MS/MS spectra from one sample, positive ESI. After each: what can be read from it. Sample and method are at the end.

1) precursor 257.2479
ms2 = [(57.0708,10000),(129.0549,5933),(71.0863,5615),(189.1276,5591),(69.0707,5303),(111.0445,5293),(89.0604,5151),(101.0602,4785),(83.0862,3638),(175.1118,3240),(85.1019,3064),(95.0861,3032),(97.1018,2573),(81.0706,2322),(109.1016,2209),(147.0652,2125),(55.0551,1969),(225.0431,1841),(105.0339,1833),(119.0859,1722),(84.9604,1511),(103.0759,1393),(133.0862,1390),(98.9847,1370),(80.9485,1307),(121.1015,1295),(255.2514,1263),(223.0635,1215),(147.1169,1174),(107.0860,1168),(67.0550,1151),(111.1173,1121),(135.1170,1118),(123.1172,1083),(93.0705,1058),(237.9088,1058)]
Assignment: Small ions: 111.1173 C8H15+, 103.0759 C5H11O2+, 101.0602 C5H9O2+, 97.1018 C7H13+, 89.0604 C4H9O2+, 85.1019 C6H13+, 83.0862 C6H11+, 71.0863 C5H11+, 69.0707 C5H9+. No formula scored well. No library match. tR 3.0 min.

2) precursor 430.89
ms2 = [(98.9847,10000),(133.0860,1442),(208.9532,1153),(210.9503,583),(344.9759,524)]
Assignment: Likely inorganic or metal-containing ion. A better scan would help confirm this. (p = 0.69). tR 3.0 min.

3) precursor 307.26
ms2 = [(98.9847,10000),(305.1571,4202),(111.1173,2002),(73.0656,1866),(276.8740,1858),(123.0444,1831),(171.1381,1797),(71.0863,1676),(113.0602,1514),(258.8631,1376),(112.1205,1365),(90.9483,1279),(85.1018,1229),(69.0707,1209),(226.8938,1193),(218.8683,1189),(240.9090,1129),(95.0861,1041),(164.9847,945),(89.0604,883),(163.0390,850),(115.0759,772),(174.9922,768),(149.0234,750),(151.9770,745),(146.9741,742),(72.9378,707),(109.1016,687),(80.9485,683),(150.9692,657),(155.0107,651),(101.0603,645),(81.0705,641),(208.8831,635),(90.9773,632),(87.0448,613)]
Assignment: Small ions: 115.0759 C6H11O2+, 111.1173 C8H15+, 101.0603 C5H9O2+, 95.0861 C7H11+, 89.0604 C4H9O2+, 87.0448 C4H7O2+, 85.1018 C6H13+, 81.0705 C6H9+, 73.0656 C4H9O+, 71.0863 C5H11+, 69.0707 C5H9+. No formula scored well. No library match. tR 2.9 min.

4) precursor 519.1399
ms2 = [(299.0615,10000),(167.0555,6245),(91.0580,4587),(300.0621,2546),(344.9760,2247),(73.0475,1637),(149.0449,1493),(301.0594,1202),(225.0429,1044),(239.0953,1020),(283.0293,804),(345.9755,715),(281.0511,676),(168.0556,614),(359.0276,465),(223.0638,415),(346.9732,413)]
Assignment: Likely siloxane background ion. (p = 0.95). tR 2.9 min.

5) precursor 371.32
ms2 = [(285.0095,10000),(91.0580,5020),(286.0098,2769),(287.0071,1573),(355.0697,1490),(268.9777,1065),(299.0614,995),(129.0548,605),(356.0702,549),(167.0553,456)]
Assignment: Likely siloxane background ion. A better scan would help confirm this. (p = 0.93). tR 3.0 min.

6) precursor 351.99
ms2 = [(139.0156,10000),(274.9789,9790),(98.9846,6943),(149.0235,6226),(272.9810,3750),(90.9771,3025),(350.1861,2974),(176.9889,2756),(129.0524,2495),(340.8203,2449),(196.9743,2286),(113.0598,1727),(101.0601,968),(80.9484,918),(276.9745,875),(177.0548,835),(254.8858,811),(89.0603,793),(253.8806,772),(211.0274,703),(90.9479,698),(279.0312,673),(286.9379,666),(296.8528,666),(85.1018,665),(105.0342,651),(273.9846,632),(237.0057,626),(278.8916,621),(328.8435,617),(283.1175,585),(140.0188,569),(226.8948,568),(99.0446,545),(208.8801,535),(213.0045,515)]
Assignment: Small ions: 113.0598 C6H9O2+, 101.0601 C5H9O2+, 99.0446 C5H7O2+, 89.0603 C4H9O2+, 85.1018 C6H13+. No formula scored well. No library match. tR 2.9 min.

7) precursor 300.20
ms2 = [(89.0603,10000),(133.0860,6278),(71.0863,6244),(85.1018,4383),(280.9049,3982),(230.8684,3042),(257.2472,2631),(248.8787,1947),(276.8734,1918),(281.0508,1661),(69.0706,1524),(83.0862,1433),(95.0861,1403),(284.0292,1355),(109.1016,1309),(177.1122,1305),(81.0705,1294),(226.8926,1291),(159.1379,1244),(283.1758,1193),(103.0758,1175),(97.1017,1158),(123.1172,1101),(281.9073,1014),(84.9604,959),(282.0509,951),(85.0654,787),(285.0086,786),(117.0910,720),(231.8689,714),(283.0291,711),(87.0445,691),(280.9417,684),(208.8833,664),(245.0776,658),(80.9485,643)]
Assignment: Small ions: 123.1172 C9H15+, 109.1016 C8H13+, 103.0758 C5H11O2+, 97.1017 C7H13+, 95.0861 C7H11+, 89.0603 C4H9O2+, 87.0445 C4H7O2+, 85.1018 C6H13+, 85.0654 C5H9O+, 83.0862 C6H11+, 81.0705 C6H9+, 71.0863 C5H11+, 69.0706 C5H9+. No formula scored well. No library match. tR 2.9 min.

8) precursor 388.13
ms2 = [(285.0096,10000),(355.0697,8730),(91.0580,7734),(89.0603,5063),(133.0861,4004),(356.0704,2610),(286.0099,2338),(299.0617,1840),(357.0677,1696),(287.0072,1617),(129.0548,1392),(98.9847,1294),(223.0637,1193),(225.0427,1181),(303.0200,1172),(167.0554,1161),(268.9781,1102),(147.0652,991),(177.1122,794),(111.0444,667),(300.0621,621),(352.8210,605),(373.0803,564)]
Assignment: Small ions: 129.0548 C6H9O3+, 111.0444 C6H7O2+, 89.0603 C4H9O2+. No formula scored well. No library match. tR 2.9 min.

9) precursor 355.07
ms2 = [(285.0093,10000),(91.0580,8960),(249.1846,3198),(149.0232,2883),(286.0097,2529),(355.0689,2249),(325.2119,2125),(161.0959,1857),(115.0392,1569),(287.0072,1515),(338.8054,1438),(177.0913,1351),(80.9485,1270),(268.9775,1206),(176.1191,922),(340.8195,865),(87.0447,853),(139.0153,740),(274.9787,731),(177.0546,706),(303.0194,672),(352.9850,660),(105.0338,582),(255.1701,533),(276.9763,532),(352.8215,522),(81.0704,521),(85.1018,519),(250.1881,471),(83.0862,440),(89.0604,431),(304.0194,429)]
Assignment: Likely siloxane background ion. A better scan would help confirm this. (p = 0.93). tR 3.0 min.

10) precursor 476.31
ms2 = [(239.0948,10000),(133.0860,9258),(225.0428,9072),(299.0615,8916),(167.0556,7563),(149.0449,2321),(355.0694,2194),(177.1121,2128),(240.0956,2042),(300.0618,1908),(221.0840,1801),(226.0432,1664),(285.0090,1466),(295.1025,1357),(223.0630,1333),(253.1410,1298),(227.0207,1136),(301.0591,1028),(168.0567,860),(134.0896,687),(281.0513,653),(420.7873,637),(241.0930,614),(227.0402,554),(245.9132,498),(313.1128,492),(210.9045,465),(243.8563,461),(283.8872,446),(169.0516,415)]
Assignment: Likely siloxane background ion. (p = 0.95). tR 2.9 min.

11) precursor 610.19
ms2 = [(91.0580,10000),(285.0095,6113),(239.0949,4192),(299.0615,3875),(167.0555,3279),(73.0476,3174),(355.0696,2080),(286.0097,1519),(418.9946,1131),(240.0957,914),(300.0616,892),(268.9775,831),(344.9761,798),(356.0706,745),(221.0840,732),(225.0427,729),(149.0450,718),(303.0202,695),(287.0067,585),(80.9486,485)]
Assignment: Likely siloxane background ion. (p = 0.95). tR 3.0 min.

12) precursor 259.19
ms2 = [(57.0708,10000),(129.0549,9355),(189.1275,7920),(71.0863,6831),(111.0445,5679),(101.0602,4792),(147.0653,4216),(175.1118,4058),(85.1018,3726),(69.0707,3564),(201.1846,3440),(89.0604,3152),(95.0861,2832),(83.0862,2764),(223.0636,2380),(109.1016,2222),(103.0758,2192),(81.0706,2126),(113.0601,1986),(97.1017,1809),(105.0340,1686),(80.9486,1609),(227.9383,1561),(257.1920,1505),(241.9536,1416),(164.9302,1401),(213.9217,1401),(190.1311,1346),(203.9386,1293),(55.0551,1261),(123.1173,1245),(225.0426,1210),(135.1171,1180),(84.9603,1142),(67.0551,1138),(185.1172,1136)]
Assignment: Small ions: 129.0549 C6H9O3+, 123.1173 C9H15+, 113.0601 C6H9O2+, 109.1016 C8H13+, 103.0758 C5H11O2+, 101.0602 C5H9O2+, 97.1017 C7H13+, 95.0861 C7H11+, 89.0604 C4H9O2+, 85.1018 C6H13+, 83.0862 C6H11+, 81.0706 C6H9+, 71.0863 C5H11+, 69.0707 C5H9+, 67.0551 C5H7+. No formula scored well. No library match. tR 3.0 min.

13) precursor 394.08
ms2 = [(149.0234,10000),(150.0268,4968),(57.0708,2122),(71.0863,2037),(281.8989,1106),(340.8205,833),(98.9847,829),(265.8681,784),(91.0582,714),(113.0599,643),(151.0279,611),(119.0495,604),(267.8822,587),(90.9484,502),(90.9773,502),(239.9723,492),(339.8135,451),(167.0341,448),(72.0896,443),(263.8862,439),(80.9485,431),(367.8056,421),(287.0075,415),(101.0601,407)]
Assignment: Small ions: 113.0599 C6H9O2+, 71.0863 C5H11+. No formula scored well. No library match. tR 2.9 min.

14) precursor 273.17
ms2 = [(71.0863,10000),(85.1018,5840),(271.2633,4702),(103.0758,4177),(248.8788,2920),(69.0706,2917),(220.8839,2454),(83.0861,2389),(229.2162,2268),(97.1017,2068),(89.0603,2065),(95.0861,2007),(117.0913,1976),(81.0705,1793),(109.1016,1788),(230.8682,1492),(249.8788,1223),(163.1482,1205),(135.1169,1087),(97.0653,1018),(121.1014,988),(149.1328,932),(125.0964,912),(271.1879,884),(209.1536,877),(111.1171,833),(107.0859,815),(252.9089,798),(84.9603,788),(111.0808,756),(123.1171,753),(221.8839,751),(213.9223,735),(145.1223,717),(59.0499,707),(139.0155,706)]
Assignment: Small ions: 163.1482 C12H19+, 149.1328 C11H17+, 135.1169 C10H15+, 125.0964 C8H13O+, 123.1171 C9H15+, 121.1014 C9H13+, 117.0913 C6H13O2+, 111.1171 C8H15+, 111.0808 C7H11O+, 109.1016 C8H13+, 107.0859 C8H11+, 103.0758 C5H11O2+, 97.1017 C7H13+, 97.0653 C6H9O+, 95.0861 C7H11+, 89.0603 C4H9O2+, 85.1018 C6H13+, 83.0861 C6H11+, 81.0705 C6H9+, 71.0863 C5H11+, 69.0706 C5H9+, 59.0499 C3H7O+. No formula scored well. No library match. tR 3.0 min.

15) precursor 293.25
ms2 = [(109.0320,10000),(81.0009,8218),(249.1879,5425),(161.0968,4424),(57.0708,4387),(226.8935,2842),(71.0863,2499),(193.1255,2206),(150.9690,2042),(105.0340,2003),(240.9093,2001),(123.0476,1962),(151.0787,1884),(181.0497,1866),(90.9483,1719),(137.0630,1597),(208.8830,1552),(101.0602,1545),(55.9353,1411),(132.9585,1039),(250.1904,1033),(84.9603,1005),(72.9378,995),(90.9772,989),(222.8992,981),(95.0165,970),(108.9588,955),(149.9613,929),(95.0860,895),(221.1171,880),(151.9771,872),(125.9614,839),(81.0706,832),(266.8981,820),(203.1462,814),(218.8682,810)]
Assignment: Small ions: 81.0706 C6H9+, 71.0863 C5H11+. No formula scored well. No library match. tR 2.9 min.

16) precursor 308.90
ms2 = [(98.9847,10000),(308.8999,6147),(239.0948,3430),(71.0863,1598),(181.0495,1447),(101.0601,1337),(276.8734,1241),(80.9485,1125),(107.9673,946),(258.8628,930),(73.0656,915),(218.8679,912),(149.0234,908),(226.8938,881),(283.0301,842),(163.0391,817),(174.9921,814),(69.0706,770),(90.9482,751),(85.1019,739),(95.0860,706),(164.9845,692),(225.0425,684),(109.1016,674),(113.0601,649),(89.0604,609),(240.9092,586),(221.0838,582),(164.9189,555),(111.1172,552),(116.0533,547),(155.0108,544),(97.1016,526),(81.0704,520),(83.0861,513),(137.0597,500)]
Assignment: Small ions: 101.0601 C5H9O2+, 97.1016 C7H13+, 95.0860 C7H11+, 89.0604 C4H9O2+, 85.1019 C6H13+, 83.0861 C6H11+, 81.0704 C6H9+, 73.0656 C4H9O+, 71.0863 C5H11+, 69.0706 C5H9+. No formula scored well. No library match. tR 3.0 min.

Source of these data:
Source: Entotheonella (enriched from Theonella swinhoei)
Mass spectrometer: Q Exactive
Preparation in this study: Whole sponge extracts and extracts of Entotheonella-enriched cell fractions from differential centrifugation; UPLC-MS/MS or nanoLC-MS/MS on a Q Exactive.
Dataset: Theonella swinhoei (yellow chemotype) and Entotheonella enriched cell fractions
Repository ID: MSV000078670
